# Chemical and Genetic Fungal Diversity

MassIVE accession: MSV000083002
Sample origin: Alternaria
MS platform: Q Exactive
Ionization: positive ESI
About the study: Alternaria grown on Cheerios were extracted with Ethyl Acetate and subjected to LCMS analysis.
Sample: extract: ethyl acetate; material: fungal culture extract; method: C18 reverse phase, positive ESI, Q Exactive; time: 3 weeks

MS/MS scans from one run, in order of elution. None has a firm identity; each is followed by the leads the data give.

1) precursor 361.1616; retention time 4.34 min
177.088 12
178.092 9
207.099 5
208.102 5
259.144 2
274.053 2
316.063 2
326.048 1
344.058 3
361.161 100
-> Tentative composition C18H26NaO6+.

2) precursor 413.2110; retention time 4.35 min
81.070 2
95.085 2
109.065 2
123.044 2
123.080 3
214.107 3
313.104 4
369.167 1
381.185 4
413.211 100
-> Tentative composition C15H30N6NaO6+. This ion alone may not settle the call. (p = 0.78).
Annotated peaks: 413.211 C15H30N6NaO6+ (precursor); 381.185 C14H26N6NaO5+ loss of CH4O; 214.107 C10H16NO4+ loss of C5H14N5NaO2; 123.080 C8H11O+; 123.044 C7H7O2+; 109.065 C7H9O+; 95.085 C7H11+; 81.070 C6H9+

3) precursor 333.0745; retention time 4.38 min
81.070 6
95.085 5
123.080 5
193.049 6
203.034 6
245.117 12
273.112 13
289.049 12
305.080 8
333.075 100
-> Composition C20H13O5+; not identified further.

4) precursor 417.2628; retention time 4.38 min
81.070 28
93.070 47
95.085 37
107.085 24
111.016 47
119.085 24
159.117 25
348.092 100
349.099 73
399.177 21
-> Likely formula C25H36O5 ([M+H]+, ion C25H37O5+). (p = 0.73).
Annotated peaks: 159.117 C12H15+; 119.085 C9H11+; 107.085 C8H11+; 95.085 C7H11+; 93.070 C7H9+; 81.070 C6H9+

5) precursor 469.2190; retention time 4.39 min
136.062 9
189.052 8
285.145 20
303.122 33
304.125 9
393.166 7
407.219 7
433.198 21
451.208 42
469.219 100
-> Tentative composition C25H34NaO7+. (p = 0.83).
Annotated peaks: 469.219 C25H34NaO7+ (precursor); 451.208 C25H32NaO6+ loss of H2O; 407.219 C24H32NaO4+ loss of CH2O3; 393.166 C22H26NaO5+ loss of C3H8O2; 303.122 C17H19O5+ loss of C8H15NaO2; 285.145 C16H22NaO3+ loss of C9H12O4; 189.052 C9H10NaO3+

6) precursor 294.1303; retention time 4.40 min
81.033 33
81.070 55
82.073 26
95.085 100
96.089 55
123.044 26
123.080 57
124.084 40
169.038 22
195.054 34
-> Low-mass fragments fit 123.080 C8H11O+, 123.044 C7H7O2+, 95.085 C7H11+, 81.070 C6H9+, 81.033 C5H5O+.

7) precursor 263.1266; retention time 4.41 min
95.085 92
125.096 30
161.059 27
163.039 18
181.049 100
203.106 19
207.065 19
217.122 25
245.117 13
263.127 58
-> Tentative composition C15H19O4+. A better scan would help confirm this. (p = 0.78).
Annotated peaks: 263.127 C15H19O4+ (precursor); 245.117 C15H17O3+ loss of H2O; 217.122 C14H17O2+ loss of CH2O2; 207.065 C11H11O4+ loss of C4H8; 203.106 C13H15O2+ loss of C2H4O2; 181.049 C9H9O4+ loss of C6H10; 163.039 C9H7O3+ loss of C6H12O; 161.059 C10H9O2+ loss of C5H10O2; 125.096 C8H13O+ loss of C7H6O3; 95.085 C7H11+ loss of C8H8O4

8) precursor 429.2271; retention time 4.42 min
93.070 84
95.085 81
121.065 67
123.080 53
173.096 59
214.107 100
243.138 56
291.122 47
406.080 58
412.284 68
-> Likely formula C25H32O6 ([M+H]+, ion C25H33O6+). (p = 0.78).
Annotated peaks: 291.122 C16H19O5+ loss of C9H14O; 243.138 C16H19O2+ loss of C9H14O4; 173.096 C12H13O+; 123.080 C8H11O+; 121.065 C8H9O+; 95.085 C7H11+; 93.070 C7H9+

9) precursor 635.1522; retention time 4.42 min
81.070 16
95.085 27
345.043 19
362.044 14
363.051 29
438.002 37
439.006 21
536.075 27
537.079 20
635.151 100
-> Low-mass fragments fit 95.085 C7H11+, 81.070 C6H9+.

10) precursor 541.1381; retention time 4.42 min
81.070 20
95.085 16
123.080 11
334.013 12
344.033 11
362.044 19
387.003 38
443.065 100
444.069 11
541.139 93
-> Candidate ion formulas, none certain: C19H26N4NaO13+ (score 0.10, explains 84%). Low-mass fragments fit 123.080 C8H11O+, 95.085 C7H11+, 81.070 C6H9+.

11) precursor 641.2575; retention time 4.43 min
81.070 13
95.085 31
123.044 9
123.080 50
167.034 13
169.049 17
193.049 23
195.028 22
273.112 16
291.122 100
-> Tentative composition C34H41O12+. This ion alone may not settle the call. (p = 0.56).
Annotated peaks: 291.122 C16H19O5+; 273.112 C16H17O4+; 195.028 C9H7O5+; 193.049 C10H9O4+; 169.049 C8H9O4+; 167.034 C8H7O4+; 123.080 C8H11O+; 123.044 C7H7O2+; 95.085 C7H11+; 81.070 C6H9+

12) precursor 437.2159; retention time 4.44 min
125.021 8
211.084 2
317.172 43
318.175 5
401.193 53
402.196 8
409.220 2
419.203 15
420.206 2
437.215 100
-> Tentative composition C22H30N4NaO4+. This ion alone may not settle the call.

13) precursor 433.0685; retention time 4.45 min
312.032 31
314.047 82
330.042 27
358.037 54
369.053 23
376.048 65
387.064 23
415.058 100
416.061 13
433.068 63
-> Probably not a sample metabolite as such: iron adduct ion, FeC18H21N2O7+. (p = 0.57)

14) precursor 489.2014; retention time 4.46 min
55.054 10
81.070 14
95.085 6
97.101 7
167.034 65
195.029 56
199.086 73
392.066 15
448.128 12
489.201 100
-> Candidate ion formulas, none certain: C28H29N2O6+ (score 0.58, explains 80%). If right, neutral C28H28N2O6, [M+H]+. If C28H29N2O6+: fragment formulas: 199.086 C12H11N2O+, 195.029 C9H7O5+, 167.034 C8H7O4+, 97.101 C7H13+, 95.085 C7H11+, 81.070 C6H9+, 55.054 C4H7+.

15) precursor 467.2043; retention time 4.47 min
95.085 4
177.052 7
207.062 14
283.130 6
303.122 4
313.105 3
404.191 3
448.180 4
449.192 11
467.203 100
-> Composition C22H32ClN4O5+; not identified further. A better scan would help confirm this.

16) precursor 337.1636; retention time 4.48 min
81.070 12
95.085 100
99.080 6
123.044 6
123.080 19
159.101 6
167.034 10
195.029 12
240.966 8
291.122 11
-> Likely formula C18H24O6 ([M+H]+, ion C18H25O6+). (p = 0.82).
Annotated peaks: 291.122 C16H19O5+ loss of C2H6O; 195.029 C9H7O5+ loss of C9H18O; 167.034 C8H7O4+ loss of C10H18O2; 159.101 C8H15O3+ loss of C10H10O3; 123.080 C8H11O+; 123.044 C7H7O2+; 99.080 C6H11O+; 95.085 C7H11+; 81.070 C6H9+
Chance of each structure for C18H24O6 [M+H]+: CCOC1CCCC(C)OC(=O)Cc2cc(O)cc(O)c2C(=O)C1 (in silico), p=12%; none of these, p=88%

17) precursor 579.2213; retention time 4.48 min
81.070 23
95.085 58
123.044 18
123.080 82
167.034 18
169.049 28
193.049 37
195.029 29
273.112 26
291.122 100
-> Low-mass fragments fit 169.049 C8H9O4+, 123.080 C8H11O+, 123.044 C7H7O2+, 95.085 C7H11+, 81.070 C6H9+.

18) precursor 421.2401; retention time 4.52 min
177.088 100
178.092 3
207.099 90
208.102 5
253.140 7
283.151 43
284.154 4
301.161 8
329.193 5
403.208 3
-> [M+H]+ of C16H32N6O7, probably COCOCN(COC)c1nc(N(COC)COC)nc(N(COC)COC)n1. Likely class: Organonitrogen compounds. (p = 0.76).
Annotated peaks: 329.193 C13H25N6O4+ loss of C3H8O3; 301.161 C11H21N6O4+ loss of C5H12O3; 207.099 C8H11N6O+; 177.088 C7H9N6+
Chance of each structure for C16H32N6O7 [M+H]+: COCOCN(COC)c1nc(N(COC)COC)nc(N(COC)COC)n1, p=76%; none of these, p=24%

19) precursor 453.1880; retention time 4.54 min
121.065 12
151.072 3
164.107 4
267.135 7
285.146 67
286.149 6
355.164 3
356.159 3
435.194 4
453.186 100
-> Tentative composition C24H30NaO7+. (p = 0.68).
Annotated peaks: 453.186 C24H30NaO7+ (precursor); 285.146 C16H22NaO3+ loss of C8H8O4; 267.135 C16H20NaO2+ loss of C8H10O5; 151.072 C7H12NaO2+; 121.065 C8H9O+

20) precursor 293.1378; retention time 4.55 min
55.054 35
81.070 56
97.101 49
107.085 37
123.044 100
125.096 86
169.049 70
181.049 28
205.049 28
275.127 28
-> [M+H]+ of C16H20O5; probably curvularin, CC1CCCCCC(=O)c2c(O)cc(O)cc2CC(=O)O1 or a near isomer. (p = 0.74).
Annotated peaks: 275.127 C16H19O4+ loss of H2O; 205.049 C11H9O4+ loss of C5H12O; 181.049 C9H9O4+ loss of C7H12O; 169.049 C8H9O4+ loss of C8H12O; 125.096 C8H13O+ loss of C8H8O4; 123.044 C7H7O2+ loss of C9H14O3; 107.085 C8H11+ loss of C8H10O5; 97.101 C7H13+ loss of C9H8O5; 81.070 C6H9+; 55.054 C4H7+
Chance of each structure for C16H20O5 [M+H]+: curvularin, CC1CCCCCC(=O)c2c(O)cc(O)cc2CC(=O)O1, p=46%; CC1CCCCCC(=O)c2c(CC(=O)O)cc(O)cc2O1, p=3%; none of these, p=51%

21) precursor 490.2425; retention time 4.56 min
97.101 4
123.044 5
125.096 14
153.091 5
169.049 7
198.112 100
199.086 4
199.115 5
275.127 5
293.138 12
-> Likely formula C26H35NO8 ([M+H]+, ion C26H36NO8+). (p = 0.76).
Annotated peaks: 293.138 C16H21O5+ loss of C10H15NO3; 275.127 C16H19O4+; 198.112 C10H16NO3+; 169.049 C8H9O4+; 153.091 C9H13O2+; 125.096 C8H13O+; 123.044 C7H7O2+; 97.101 C7H13+

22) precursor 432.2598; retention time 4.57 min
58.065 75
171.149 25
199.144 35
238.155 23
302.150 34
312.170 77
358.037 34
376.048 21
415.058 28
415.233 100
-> Tentatively Tentoxin, CC(C)CC1NC(=O)C(C)N(C)C(=O)CNC(=O)C(=Cc2ccccc2)N(C)C1=O or a related isomer (C22H30N4O4, [M+NH4]+). Likely class: Carboxylic acids and derivatives. (p = 0.66).
Annotated peaks: 415.233 C22H31N4O4+ loss of NH3; 312.170 C18H22N3O2+ loss of C4H12N2O2; 302.150 C16H20N3O3+ loss of C6H14N2O; 238.155 C12H20N3O2+ loss of C10H14N2O2; 199.144 C10H19N2O2+; 171.149 C9H19N2O+; 58.065 C3H8N+
Chance of each structure for C22H30N4O4 [M+NH4]+: Tentoxin, CC(C)CC1NC(=O)C(C)N(C)C(=O)CNC(=O)C(=Cc2ccccc2)N(C)C1=O, p=66%; none of these, p=34%

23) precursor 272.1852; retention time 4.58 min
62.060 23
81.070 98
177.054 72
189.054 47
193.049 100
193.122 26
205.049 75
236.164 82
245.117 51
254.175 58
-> Tentative composition C14H26NO4+. Much of the strong signal is not assigned to this ion.

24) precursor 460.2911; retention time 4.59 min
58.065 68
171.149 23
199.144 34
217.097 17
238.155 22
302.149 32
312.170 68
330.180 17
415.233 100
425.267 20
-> Candidate ion formulas, none certain: C24H38N5O4+ (score 0.22, explains 84%). Precursor loses C2H7N to 415.233. Low-mass fragments fit 171.149 C9H19N2O+, 58.065 C3H8N+.

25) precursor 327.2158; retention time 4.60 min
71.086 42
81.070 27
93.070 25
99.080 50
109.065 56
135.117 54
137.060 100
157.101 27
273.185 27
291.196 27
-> Likely formula C18H30O5 ([M+H]+, ion C18H31O5+). (p = 0.76).
Annotated peaks: 291.196 C18H27O3+ loss of 2 H2O; 273.185 C18H25O2+ loss of 3 H2O; 157.101 C12H13+ loss of C6H18O5; 137.060 C8H9O2+ loss of C10H22O3; 135.117 C10H15+ loss of C8H16O5; 109.065 C7H9O+; 99.080 C6H11O+; 93.070 C7H9+; 81.070 C6H9+; 71.086 C5H11+

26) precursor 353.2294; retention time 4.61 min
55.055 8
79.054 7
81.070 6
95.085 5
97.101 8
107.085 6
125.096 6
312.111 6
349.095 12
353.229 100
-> Tentative composition C18H34NaO5+. A better scan would help confirm this. (p = 0.77).
Annotated peaks: 353.229 C18H34NaO5+ (precursor); 125.096 C8H13O+; 107.085 C8H11+; 97.101 C7H13+; 95.085 C7H11+; 81.070 C6H9+; 79.054 C6H7+; 55.055 C4H7+

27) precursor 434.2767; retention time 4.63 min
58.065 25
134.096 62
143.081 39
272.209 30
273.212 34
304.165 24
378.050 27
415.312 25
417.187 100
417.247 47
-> Likely formula C22H32N4O4 ([M+NH4]+, ion C22H36N5O4+).

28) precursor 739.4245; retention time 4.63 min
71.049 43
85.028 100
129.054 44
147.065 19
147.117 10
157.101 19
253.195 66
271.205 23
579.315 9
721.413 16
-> Tentatively CC1OC(OC2C(OC3CCC4(C)C(=CCC5C4CCC4(C)C5CC5OC6(CCC(CO)CO6)C(C)C54)C3)OC(CO)C(O)C2O)C(O)C(O)C1O or a related isomer (C39H62O13, [M+H]+). Likely class: Steroids and steroid derivatives. (p = 0.52).
Annotated peaks: 721.413 C39H61O12+ loss of H2O; 579.315 C31H47O10+ loss of C8H16O3; 271.205 C19H27O+; 253.195 C19H25+; 157.101 C12H13+; 147.117 C11H15+; 147.065 C6H11O4+; 129.054 C6H9O3+; 85.028 C4H5O2+; 71.049 C4H7O+

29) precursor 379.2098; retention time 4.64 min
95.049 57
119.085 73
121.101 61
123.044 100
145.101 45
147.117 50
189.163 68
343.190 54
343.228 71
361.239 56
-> Likely formula C21H30O6 ([M+H]+, ion C21H31O6+). (p = 0.74).
Annotated peaks: 343.190 C21H27O4+ loss of 2 H2O; 189.163 C14H21+ loss of C7H10O6; 147.117 C11H15+; 145.101 C11H13+; 123.044 C7H7O2+; 121.101 C9H13+; 119.085 C9H11+; 95.049 C6H7O+

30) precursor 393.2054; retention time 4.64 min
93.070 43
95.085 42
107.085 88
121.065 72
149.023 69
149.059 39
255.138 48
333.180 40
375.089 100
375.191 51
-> Tentative composition C25H29O4+. (p = 0.84).
Annotated peaks: 255.138 C17H19O2+ loss of C8H10O2; 149.059 C9H9O2+; 149.023 C8H5O3+; 121.065 C8H9O+; 107.085 C8H11+; 95.085 C7H11+; 93.070 C7H9+

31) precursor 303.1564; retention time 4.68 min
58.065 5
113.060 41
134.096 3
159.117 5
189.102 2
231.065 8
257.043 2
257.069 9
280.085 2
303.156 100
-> Likely formula C16H24O4 ([M+Na]+, ion C16H24NaO4+). A better scan would help confirm this. (p = 0.81).
Annotated peaks: 303.156 C16H24NaO4+ (precursor); 159.117 C12H15+ loss of C4H9NaO4; 113.060 C6H9O2+ loss of C10H15NaO2

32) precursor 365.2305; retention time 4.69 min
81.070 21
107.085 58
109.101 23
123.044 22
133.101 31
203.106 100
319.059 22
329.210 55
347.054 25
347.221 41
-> Likely formula C21H32O5 ([M+H]+, ion C21H33O5+). (p = 0.89).
Annotated peaks: 347.221 C21H31O4+ loss of H2O; 329.210 C21H29O3+ loss of 2 H2O; 203.106 C13H15O2+ loss of C8H18O3; 133.101 C10H13+; 123.044 C7H7O2+; 109.101 C8H13+; 107.085 C8H11+; 81.070 C6H9+

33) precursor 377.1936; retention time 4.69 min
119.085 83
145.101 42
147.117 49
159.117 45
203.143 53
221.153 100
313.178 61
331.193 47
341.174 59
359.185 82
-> Likely formula C21H28O6 ([M+H]+, ion C21H29O6+). (p = 0.74).
Annotated peaks: 359.185 C21H27O5+ loss of H2O; 341.174 C21H25O4+ loss of 2 H2O; 221.153 C14H21O2+ loss of C7H8O4; 203.143 C14H19O+ loss of C7H10O5; 159.117 C12H15+; 147.117 C11H15+; 145.101 C11H13+; 119.085 C9H11+

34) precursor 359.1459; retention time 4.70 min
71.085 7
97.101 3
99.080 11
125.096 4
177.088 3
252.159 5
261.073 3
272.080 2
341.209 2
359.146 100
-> Likely formula C18H24O6 ([M+Na]+, ion C18H24NaO6+). A better scan would help confirm this. (p = 0.74).
Annotated peaks: 359.146 C18H24NaO6+ (precursor); 261.073 C12H14NaO5+ loss of C6H10O; 177.088 C9H14NaO2+ loss of C9H10O4; 125.096 C8H13O+; 99.080 C6H11O+; 97.101 C7H13+; 71.085 C5H11+
